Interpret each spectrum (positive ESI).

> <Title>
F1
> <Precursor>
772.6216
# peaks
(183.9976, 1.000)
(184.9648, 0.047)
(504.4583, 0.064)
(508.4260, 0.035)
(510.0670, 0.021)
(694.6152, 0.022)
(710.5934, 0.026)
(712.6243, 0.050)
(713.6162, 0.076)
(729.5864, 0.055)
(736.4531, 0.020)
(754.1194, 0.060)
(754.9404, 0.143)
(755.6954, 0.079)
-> Tentative composition C44H87NO7P+. Much of the strong signal is not assigned to this ion. It comes off at 82.1 min.

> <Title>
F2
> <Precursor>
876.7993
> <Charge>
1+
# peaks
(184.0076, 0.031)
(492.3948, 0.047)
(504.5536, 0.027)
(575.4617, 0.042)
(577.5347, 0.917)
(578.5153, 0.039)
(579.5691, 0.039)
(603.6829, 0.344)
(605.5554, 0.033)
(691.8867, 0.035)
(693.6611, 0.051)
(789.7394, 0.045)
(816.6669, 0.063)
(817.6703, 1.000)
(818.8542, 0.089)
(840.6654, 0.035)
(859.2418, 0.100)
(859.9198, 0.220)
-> Tentative composition C55H106NO6+. It comes off at 82.9 min.

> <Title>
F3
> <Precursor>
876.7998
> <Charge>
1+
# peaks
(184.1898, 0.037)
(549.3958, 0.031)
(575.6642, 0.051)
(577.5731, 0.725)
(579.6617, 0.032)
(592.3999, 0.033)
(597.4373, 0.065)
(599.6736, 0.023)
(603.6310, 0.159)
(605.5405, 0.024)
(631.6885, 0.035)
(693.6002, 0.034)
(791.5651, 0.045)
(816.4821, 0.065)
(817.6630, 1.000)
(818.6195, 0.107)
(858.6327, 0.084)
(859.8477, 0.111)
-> Tentative composition C55H106NO6+. It comes off at 84.9 min.

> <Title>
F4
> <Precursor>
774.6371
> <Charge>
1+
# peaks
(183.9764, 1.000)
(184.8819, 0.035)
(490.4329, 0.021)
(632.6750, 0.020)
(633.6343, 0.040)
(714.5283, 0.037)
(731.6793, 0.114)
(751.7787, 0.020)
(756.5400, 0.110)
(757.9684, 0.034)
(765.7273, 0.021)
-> Tentative composition C44H89NO7P+. Confidence 0.56. It comes off at 85.0 min.

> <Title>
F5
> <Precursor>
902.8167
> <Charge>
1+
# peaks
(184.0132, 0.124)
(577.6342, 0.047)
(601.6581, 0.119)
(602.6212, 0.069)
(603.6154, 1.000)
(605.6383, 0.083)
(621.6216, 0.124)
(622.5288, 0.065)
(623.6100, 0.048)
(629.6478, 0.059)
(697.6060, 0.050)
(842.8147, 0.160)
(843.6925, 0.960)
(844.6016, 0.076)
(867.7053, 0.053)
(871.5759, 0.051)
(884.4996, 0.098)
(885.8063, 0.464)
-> Tentative composition C57H108NO6+. It comes off at 85.0 min.

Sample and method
Species: Homo sapiens
MS platform: LTQ Orbitrap Velos
Extract: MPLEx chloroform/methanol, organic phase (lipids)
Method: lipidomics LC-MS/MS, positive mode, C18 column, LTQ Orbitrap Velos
Material: cultured lung cells, lipid extract
Strain: Calu-3
Time: 12 h
Treatment: pandemic H1N1 influenza virus (Cal04)
Title: Human Calu-3 cell lipidome response to H1N1
Keywords: omics, lipidomics, H7N9
